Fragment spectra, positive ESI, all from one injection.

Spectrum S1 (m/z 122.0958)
99.9392:6 103.0538:8 104.8541:8 105.0688:100[C8H9+ loss of NH3] 118.9976:13 122.0967:26[C8H12N+ (precursor)]
What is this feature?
Composition C8H12N+; not identified further. This scan alone may not settle the call. (p = 0.96). It comes off at 221 s.

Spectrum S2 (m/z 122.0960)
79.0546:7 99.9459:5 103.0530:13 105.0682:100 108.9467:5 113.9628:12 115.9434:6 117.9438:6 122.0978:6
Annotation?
Composition C8H12N+; not identified further. This scan alone may not settle the call. It comes off at 258 s.

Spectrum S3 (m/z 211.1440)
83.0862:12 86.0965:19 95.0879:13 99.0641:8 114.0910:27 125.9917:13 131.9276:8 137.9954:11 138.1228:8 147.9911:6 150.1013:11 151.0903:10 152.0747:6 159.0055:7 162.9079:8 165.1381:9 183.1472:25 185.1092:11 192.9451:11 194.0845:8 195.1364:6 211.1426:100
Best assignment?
Tentatively Cyclo(proline-leucine), CC(C)CC1NC(=O)C2CCCN2C1=O or a related isomer (C11H18N2O2, [M+H]+). It comes off at 241 s.

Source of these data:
Species named by the depositors: Homo sapiens
Acquired on: maXis
Material: culture supernatant
Extract: SPE, 100% methanol elution
Method: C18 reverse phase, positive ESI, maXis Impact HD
Setting: anaerobic
Medium: reinforced clostridial medium
Strain: Lactobacillus gasseri EX336960VC16
Data set: HMP cultures full set
Accession: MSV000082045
